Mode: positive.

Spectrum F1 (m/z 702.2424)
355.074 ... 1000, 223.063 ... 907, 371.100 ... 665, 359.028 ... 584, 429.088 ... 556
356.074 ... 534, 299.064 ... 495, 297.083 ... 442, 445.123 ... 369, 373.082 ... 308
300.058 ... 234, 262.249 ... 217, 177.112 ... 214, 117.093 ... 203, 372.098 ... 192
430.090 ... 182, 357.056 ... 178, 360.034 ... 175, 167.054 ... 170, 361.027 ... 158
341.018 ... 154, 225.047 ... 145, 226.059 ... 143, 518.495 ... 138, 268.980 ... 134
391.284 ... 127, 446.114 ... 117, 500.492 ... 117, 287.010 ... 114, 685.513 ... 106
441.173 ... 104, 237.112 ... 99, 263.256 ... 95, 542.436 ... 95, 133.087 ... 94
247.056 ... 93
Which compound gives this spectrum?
Reads as siloxane background ion. A better scan would help confirm this. (p = 0.92). Observed at 12.0 min.

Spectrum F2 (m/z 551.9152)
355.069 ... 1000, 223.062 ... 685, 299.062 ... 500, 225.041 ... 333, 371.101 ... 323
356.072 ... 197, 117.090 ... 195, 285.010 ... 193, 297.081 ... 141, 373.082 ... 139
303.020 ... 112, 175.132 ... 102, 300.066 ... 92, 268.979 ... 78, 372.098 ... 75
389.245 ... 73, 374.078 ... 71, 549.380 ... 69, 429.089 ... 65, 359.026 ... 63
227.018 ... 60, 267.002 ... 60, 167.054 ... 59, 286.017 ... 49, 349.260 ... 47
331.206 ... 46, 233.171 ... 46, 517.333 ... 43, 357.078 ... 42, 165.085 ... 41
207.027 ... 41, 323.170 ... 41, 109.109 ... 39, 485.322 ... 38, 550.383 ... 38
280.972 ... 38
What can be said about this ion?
Reads as siloxane background ion. (p = 0.95). Observed at 12.0 min.

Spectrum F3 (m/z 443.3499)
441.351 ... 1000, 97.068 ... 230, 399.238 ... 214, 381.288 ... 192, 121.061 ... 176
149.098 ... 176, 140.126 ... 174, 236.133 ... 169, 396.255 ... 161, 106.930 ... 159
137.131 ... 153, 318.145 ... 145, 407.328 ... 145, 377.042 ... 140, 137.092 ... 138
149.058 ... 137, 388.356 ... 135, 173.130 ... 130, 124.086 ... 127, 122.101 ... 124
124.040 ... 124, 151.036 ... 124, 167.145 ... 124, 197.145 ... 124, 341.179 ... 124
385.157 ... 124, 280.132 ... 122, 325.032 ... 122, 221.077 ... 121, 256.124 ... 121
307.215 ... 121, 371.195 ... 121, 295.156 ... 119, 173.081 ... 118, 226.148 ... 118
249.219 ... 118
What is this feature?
Mass differences fit 2 H2O to 407.328. By mass alone: 167.145 C11H19O+. Observed at 12.1 min.

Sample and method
Species named by the depositors: Colostethus panamansis
Instrument: maXis
Run details: medium: R2A broth; setting: ventral skin; extract: ethyl acetate
Data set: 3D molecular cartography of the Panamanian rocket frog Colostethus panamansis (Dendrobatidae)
